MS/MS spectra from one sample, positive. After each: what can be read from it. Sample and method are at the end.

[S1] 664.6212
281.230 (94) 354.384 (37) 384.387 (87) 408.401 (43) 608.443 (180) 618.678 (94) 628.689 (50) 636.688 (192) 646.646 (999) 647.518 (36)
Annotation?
Composition C42H82NO4+; not identified further. A better scan would help confirm this. Some main peaks are unassigned, so the spectrum may be mixed. It comes off at 25.0 min.

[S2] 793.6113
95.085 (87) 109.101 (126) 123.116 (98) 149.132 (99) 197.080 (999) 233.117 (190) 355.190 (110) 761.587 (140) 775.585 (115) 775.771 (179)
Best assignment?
Losses from the precursor: CH4O to 761.587. Fragments with one fitting formula: 149.132 C11H17+, 123.116 C9H15+, 109.101 C8H13+, 95.085 C7H11+. No formula scored well. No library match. It comes off at 25.0 min.

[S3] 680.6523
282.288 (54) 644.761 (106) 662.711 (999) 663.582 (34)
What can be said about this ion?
Composition C43H86NO4+; not identified further. A better scan would help confirm this. Some main peaks are unassigned, so the spectrum may be mixed. It comes off at 25.2 min.

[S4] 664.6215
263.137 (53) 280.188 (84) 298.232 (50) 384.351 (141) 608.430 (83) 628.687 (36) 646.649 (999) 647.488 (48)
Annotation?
Composition C42H82NO4+; not identified further. A better scan would help confirm this. It comes off at 24.9 min.

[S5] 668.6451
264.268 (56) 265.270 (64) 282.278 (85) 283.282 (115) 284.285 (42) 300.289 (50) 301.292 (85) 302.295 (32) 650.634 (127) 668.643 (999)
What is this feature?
Tentative composition C42H84NO4+. What was isolated is the M+2 isotope of that ion. It comes off at 24.8 min.

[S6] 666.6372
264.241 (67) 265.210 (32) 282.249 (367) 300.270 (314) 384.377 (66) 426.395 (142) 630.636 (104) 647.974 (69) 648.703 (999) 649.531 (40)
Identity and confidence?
Tentative composition C42H84NO4+. It comes off at 25.2 min.

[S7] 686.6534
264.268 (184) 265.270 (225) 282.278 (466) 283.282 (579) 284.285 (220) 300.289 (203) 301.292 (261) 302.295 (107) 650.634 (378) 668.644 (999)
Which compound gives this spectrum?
Tentative composition C42H86NO5+. What was isolated is the M+2 isotope of that ion. It comes off at 24.8 min.

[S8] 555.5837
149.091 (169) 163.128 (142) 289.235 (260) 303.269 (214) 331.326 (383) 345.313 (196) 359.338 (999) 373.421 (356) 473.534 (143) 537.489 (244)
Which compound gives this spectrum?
Composition C40H75+; not identified further. A better scan would help confirm this. Some main peaks are unassigned, so the spectrum may be mixed. It comes off at 24.6 min.

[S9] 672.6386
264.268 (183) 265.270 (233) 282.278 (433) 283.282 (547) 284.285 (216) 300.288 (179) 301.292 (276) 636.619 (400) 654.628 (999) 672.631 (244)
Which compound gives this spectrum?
Tentative composition C41H84NO5+. What was isolated is the M+2 isotope of that ion. It comes off at 24.5 min.

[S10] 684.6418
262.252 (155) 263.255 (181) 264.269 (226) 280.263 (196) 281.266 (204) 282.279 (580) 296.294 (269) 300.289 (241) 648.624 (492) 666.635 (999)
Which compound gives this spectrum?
No formula scored well. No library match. It comes off at 24.6 min.

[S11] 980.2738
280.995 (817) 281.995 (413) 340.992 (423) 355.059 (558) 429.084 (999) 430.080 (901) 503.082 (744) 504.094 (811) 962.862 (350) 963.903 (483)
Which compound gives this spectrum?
Reads as siloxane background ion. A better scan would help confirm this. Estimated probability 0.93. It comes off at 24.9 min.

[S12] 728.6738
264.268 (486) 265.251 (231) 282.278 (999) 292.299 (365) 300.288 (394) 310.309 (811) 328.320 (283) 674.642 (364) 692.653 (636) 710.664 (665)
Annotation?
A weak lead: Cer 44:0;O5, C44H89NO6, [M+H]+. Estimated probability 0.56. It comes off at 25.1 min.
Assigned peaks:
- 264.268 C18H34N+
- 265.251 C18H33O+
- 282.278 C18H36NO+
- 292.299 C20H38N+
- 300.288 C18H38NO2+
- 310.309 C20H40NO+
- 328.320 C20H42NO2+
- 674.642 C44H84NO3+ loss of 3 H2O
- 692.653 C44H86NO4+ loss of 2 H2O
- 710.664 C44H88NO5+ loss of H2O

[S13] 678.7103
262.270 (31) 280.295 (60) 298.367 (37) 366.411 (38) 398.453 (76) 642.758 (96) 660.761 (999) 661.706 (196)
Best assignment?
Reads as inorganic or metal-containing ion. A better scan would help confirm this. Estimated probability 0.77. It comes off at 25.0 min.

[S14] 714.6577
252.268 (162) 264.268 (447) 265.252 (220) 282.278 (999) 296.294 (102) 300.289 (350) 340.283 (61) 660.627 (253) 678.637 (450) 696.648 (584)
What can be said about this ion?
A weak lead: Cer 43:0;O5, C43H87NO6, [M+H]+. Estimated probability 0.59. It comes off at 24.7 min.
Assigned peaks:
- 252.268 C17H34N+
- 264.268 C18H34N+
- 265.252 C18H33O+
- 282.278 C18H36NO+
- 296.294 C19H38NO+
- 300.289 C18H38NO2+
- 340.283 C20H38NO3+
- 660.627 C43H82NO3+ loss of 3 H2O
- 678.637 C43H84NO4+ loss of 2 H2O
- 696.648 C43H86NO5+ loss of H2O

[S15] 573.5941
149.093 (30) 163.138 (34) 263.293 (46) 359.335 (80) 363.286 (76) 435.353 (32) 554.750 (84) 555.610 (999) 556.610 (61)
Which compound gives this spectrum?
Tentative composition C40H77O+. A better scan would help confirm this. Some main peaks are unassigned, so the spectrum may be mixed. It comes off at 25.0 min.

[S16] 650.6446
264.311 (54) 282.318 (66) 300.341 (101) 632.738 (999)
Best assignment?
Composition C42H84NO3+; not identified further. A better scan would help confirm this. It comes off at 25.1 min.

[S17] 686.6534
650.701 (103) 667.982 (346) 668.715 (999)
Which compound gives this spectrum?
Composition C42H86NO5+; not identified further. What was isolated is the M+2 isotope of that ion. It comes off at 24.8 min.

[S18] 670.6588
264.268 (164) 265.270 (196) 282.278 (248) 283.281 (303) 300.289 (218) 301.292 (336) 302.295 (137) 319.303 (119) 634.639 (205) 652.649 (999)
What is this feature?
Composition C42H86NO4+; not identified further. What was isolated is the M+2 isotope of that ion. It comes off at 25.1 min.

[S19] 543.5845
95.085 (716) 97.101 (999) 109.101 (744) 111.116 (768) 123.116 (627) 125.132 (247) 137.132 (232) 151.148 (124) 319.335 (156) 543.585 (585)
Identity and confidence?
Tentative composition C39H75+. Estimated probability 0.82. It comes off at 25.2 min.
Assigned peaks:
- 95.085 C7H11+
- 97.101 C7H13+
- 109.101 C8H13+
- 111.116 C8H15+
- 123.116 C9H15+
- 125.132 C9H17+
- 137.132 C10H17+
- 151.148 C11H19+
- 319.335 C23H43+
- 543.585 C39H75+ precursor

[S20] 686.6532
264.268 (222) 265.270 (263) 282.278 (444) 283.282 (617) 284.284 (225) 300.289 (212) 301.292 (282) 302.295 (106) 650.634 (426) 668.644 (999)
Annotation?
Tentative composition C42H86NO5+. What was isolated is the M+2 isotope of that ion. It comes off at 24.9 min.

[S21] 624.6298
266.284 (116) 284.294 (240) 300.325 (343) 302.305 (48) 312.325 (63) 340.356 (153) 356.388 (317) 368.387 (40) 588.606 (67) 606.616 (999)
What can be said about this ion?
Ion C40H82NO3+, likely [M+H]+ of C40H81NO3; structure open. Class: Sphingolipids. A better scan would help confirm this. Estimated probability 0.84. It comes off at 25.1 min.
Assigned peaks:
- 266.284 C18H36N+
- 284.294 C18H38NO+
- 300.325 C19H42NO+
- 302.305 C18H40NO2+
- 312.325 C20H42NO+
- 340.356 C22H46NO+
- 356.388 C23H50NO+
- 588.606 C40H78NO+ loss of 2 H2O
- 606.616 C40H80NO2+ loss of H2O

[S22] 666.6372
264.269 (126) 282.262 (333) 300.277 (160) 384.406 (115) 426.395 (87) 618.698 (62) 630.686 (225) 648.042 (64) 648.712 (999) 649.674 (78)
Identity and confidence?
Tentative composition C42H84NO4+. A better scan would help confirm this. Some main peaks are unassigned, so the spectrum may be mixed. It comes off at 24.9 min.

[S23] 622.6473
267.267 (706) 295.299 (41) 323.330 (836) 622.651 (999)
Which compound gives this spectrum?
Tentative composition C41H84NO2+. Estimated probability 0.86. It comes off at 24.7 min.
Assigned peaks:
- 267.267 C18H35O+
- 295.299 C20H39O+
- 323.330 C22H43O+
- 622.651 C41H84NO2+ precursor

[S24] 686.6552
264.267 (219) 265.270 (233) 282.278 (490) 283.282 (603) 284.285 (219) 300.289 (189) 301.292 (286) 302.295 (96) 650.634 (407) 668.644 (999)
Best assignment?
Losses from the precursor: H2O to 668.644, 2 H2O to 650.634. No formula scored well. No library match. It comes off at 25.1 min.

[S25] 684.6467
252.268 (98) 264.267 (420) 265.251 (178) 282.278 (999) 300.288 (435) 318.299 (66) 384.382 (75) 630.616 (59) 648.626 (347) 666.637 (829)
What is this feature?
A weak lead: Cer 42:0;O4, C42H85NO5, [M+H]+. Estimated probability 0.52. It comes off at 24.9 min.
Assigned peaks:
- 252.268 C17H34N+
- 264.267 C18H34N+
- 265.251 C18H33O+
- 282.278 C18H36NO+
- 300.288 C18H38NO2+
- 318.299 C18H40NO3+
- 384.382 C24H50NO2+
- 630.616 C42H80NO2+ loss of 3 H2O
- 648.626 C42H82NO3+ loss of 2 H2O
- 666.637 C42H84NO4+ loss of H2O

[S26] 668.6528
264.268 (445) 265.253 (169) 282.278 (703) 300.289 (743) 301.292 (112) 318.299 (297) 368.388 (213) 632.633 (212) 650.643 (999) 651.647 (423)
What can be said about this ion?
Probably Cer 42:0;O3, C42H85NO4, as [M+H]+. Estimated probability 0.77. It comes off at 25.1 min.
Assigned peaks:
- 264.268 C18H34N+
- 265.253 C18H33O+
- 282.278 C18H36NO+
- 300.289 C18H38NO2+
- 318.299 C18H40NO3+
- 368.388 C24H50NO+
- 632.633 C42H82NO2+ loss of 2 H2O
- 650.643 C42H84NO3+ loss of H2O

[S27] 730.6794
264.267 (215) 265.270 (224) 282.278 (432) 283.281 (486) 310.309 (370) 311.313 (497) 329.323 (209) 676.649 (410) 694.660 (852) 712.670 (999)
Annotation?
Tentative composition C44H90NO6+. What was isolated is the M+2 isotope of that ion. It comes off at 25.0 min.

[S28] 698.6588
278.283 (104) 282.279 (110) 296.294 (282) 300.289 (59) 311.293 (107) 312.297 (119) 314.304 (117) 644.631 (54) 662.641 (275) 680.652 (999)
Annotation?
A weak lead: Cer 43:0;O4, C43H87NO5, [M+H]+. Estimated probability 0.68. It comes off at 25.0 min.
Assigned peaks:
- 278.283 C19H36N+
- 282.279 C18H36NO+
- 296.294 C19H38NO+
- 300.289 C18H38NO2+
- 311.293 C20H39O2+
- 314.304 C19H40NO2+
- 644.631 C43H82NO2+ loss of 3 H2O
- 662.641 C43H84NO3+ loss of 2 H2O
- 680.652 C43H86NO4+ loss of H2O

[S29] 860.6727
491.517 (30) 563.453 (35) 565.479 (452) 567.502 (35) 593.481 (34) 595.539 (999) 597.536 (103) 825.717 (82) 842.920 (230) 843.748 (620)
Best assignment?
Tentative composition C55H90NO6+. Some main peaks are unassigned, so the spectrum may be mixed. It comes off at 24.9 min.

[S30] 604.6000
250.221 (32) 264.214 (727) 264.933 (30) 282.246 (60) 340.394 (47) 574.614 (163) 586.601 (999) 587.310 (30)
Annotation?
Composition C40H78NO2+; not identified further. A better scan would help confirm this. Some main peaks are unassigned, so the spectrum may be mixed. It comes off at 24.8 min.

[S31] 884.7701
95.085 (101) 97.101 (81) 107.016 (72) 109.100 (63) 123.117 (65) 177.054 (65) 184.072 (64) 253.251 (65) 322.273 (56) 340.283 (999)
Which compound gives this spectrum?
Fragments with one fitting formula: 123.117 C9H15+, 109.100 C8H13+, 97.101 C7H13+, 95.085 C7H11+. No formula scored well. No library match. It comes off at 24.5 min.

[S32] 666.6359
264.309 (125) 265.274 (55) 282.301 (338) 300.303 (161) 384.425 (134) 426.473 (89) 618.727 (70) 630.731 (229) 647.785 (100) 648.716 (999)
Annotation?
Tentative composition C42H84NO4+. Some main peaks are unassigned, so the spectrum may be mixed. It comes off at 25.0 min.

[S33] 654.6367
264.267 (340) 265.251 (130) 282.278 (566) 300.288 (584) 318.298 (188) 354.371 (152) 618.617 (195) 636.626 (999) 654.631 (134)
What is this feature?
Probably Cer 41:0;O3, C41H83NO4, as [M+H]+. Estimated probability 0.78. It comes off at 24.8 min.
Assigned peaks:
- 264.267 C18H34N+
- 265.251 C18H33O+
- 282.278 C18H36NO+
- 300.288 C18H38NO2+
- 318.298 C18H40NO3+
- 354.371 C23H48NO+
- 618.617 C41H80NO2+ loss of 2 H2O
- 636.626 C41H82NO3+ loss of H2O
- 654.631 C41H84NO4+ precursor

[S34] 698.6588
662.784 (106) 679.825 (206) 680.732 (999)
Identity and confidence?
Reads as inorganic or metal-containing ion. Estimated probability 0.65. It comes off at 25.0 min.

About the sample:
Source given for the study: soil microbial community
Mass spectrometer: LTQ Orbitrap Velos Pro
Preparation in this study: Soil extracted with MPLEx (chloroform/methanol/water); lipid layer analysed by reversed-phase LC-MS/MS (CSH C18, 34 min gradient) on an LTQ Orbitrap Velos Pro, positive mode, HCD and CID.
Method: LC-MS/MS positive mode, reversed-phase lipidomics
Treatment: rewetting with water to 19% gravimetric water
Time: 20 min after wet-up
Material: arid grassland soil
Data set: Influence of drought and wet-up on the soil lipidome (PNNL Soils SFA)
Tags: soil lipidomics, drought, wet-up
